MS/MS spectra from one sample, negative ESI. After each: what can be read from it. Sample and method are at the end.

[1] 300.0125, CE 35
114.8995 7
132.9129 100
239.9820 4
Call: Reads as inorganic or metal-containing ion. Confidence 0.65. RT = 16.9 min

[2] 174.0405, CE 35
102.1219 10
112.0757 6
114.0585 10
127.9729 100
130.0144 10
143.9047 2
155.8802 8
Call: Best ion formula, uncertain: C6H8NO5-. Some main peaks are unassigned, so the spectrum may be mixed. RT = 17.0 min

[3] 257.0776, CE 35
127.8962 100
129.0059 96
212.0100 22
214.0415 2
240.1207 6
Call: Best ion formula, uncertain: C10H13N2O6-. This scan alone may not settle the call. Some main peaks are unassigned, so the spectrum may be mixed. RT = 17.1 min

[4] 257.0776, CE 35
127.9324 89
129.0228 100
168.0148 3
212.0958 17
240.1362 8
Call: Best ion formula, uncertain: C10H13N2O6-. This scan alone may not settle the call. Some main peaks are unassigned, so the spectrum may be mixed. RT = 17.1 min

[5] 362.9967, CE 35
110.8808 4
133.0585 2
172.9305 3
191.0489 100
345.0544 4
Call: Formula candidates: C11H11N2O8S2- (score 0.34, explains 59%). RT = 17.2 min

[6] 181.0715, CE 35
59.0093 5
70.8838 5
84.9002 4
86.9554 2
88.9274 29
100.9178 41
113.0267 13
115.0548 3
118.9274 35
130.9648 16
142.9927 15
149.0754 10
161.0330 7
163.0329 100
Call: Best ion formula, uncertain: C6H13O6-. Some main peaks are unassigned, so the spectrum may be mixed. RT = 17.3 min

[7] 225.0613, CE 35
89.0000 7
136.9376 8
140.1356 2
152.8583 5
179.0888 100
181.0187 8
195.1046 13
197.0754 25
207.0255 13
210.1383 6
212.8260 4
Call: Best ion formula, uncertain: C7H13O8-. This scan alone may not settle the call. Some main peaks are unassigned, so the spectrum may be mixed. RT = 17.4 min

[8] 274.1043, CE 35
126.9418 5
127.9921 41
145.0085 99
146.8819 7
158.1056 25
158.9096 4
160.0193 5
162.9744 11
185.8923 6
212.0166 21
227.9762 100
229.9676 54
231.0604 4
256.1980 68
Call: Best ion formula, uncertain: C10H16N3O6-. This scan alone may not settle the call. Some main peaks are unassigned, so the spectrum may be mixed. RT = 17.5 min

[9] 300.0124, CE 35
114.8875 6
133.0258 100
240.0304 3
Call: Formula candidates: C10H10N3O4S2- (score 0.12, explains 60%). RT = 17.5 min

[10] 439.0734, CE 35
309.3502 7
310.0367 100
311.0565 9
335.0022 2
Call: Formula candidates: C19H20ClN2O6S- (score 0.35, explains 80%). The spectrum may be mixed. RT = 17.5 min

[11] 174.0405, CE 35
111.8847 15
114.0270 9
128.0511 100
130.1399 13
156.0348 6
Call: Best ion formula, uncertain: C6H8NO5-. Some main peaks are unassigned, so the spectrum may be mixed. RT = 17.6 min

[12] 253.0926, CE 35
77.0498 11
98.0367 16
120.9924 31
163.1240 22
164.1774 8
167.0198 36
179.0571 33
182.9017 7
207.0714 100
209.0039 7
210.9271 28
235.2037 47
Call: Best ion formula, uncertain: C9H17O8-. This scan alone may not settle the call. Some main peaks are unassigned, so the spectrum may be mixed. RT = 17.7 min

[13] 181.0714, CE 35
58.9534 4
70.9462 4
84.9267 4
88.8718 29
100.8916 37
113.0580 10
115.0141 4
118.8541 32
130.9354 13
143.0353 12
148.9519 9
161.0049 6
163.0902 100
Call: Best ion formula, uncertain: C6H13O6-. This scan alone may not settle the call. Some main peaks are unassigned, so the spectrum may be mixed. RT = 17.8 min

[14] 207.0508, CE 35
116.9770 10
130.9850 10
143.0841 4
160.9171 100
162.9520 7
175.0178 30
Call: Best ion formula, uncertain: C7H11O7-. Some main peaks are unassigned, so the spectrum may be mixed. RT = 17.9 min

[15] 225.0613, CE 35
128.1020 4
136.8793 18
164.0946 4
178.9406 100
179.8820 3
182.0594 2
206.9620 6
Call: Composition C7H13O8-; not identified further. This scan alone may not settle the call. Some main peaks are unassigned, so the spectrum may be mixed. The spectrum may be mixed. RT = 18.0 min

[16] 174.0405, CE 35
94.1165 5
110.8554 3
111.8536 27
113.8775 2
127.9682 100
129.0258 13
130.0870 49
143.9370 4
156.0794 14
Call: Best ion formula, uncertain: C6H8NO5-. Some main peaks are unassigned, so the spectrum may be mixed. RT = 18.2 min

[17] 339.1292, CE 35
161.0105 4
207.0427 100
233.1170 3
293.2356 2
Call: Best ion formula, uncertain: C13H23O10-. Another ion of the same compound would help confirm this. Some main peaks are unassigned, so the spectrum may be mixed. RT = 18.2 min

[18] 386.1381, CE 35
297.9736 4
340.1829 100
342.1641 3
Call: Best ion formula, uncertain: C14H25O12-. The selected precursor is its M+1 isotope peak. The spectrum may be mixed. RT = 18.3 min

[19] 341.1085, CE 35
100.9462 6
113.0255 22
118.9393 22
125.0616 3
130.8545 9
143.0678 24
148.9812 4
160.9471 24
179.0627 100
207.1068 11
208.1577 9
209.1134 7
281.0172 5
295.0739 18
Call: Best ion formula, uncertain: C12H21O11-. Another ion of the same compound would help confirm this. Some main peaks are unassigned, so the spectrum may be mixed. RT = 18.4 min

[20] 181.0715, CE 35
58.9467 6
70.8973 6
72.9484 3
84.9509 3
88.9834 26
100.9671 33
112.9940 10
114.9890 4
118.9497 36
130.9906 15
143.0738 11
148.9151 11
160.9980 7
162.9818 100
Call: Best ion formula, uncertain: C6H13O6-. This scan alone may not settle the call. Some main peaks are unassigned, so the spectrum may be mixed. RT = 18.4 min

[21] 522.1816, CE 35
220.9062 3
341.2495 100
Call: Formula candidates: C25H34NO7P2- (score 0.55, explains 77%). If right, neutral C25H35NO7P2, [M-H]-. RT = 18.5 min

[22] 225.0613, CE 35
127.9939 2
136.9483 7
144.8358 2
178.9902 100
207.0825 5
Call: Best ion formula, uncertain: C7H13O8-. Another ion of the same compound would help confirm this. Some main peaks are unassigned, so the spectrum may be mixed. RT = 18.6 min

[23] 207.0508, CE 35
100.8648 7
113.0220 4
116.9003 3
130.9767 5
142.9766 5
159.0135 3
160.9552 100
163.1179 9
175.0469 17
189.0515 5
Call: Best ion formula, uncertain: C7H11O7-. This scan alone may not settle the call. Some main peaks are unassigned, so the spectrum may be mixed. The spectrum may be mixed. RT = 18.6 min

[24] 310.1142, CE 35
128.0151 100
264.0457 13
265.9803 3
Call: Formula candidates: C15H21ClN3S- (score 0.11, explains 64%). RT = 18.7 min

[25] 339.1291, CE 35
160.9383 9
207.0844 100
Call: Composition C13H23O10-; not identified further. This scan alone may not settle the call. Some main peaks are unassigned, so the spectrum may be mixed. RT = 18.8 min

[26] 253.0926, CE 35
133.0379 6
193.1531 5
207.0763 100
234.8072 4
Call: Best ion formula, uncertain: C9H17O8-. This scan alone may not settle the call. Some main peaks are unassigned, so the spectrum may be mixed. RT = 18.8 min

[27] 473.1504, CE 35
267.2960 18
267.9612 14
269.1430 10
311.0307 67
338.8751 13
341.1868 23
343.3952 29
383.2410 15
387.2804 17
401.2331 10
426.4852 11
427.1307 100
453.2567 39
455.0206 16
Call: Best ion formula, uncertain: C17H29O15-. This scan alone may not settle the call. Some main peaks are unassigned, so the spectrum may be mixed. RT = 19.1 min

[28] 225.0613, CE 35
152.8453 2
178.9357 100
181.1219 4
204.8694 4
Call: Best ion formula, uncertain: C7H13O8-. This scan alone may not settle the call. Some main peaks are unassigned, so the spectrum may be mixed. RT = 19.2 min

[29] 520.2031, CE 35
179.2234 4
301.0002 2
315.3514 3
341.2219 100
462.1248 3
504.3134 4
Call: Formula candidates: C22H34NO13- (score 0.78, explains 53%). The spectrum may be mixed. RT = 19.2 min

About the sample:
Listed for the study as a whole: Petroselinum crispum, blank sample
MS platform: LTQ-FT (Thermo Fisher Scientific)
This injection: cultivar: Paramount; organism: Petroselinum crispum; tissue: root; treatment: cultivation shelf grown
Dataset: LC-MS analysis of parsley
Accession: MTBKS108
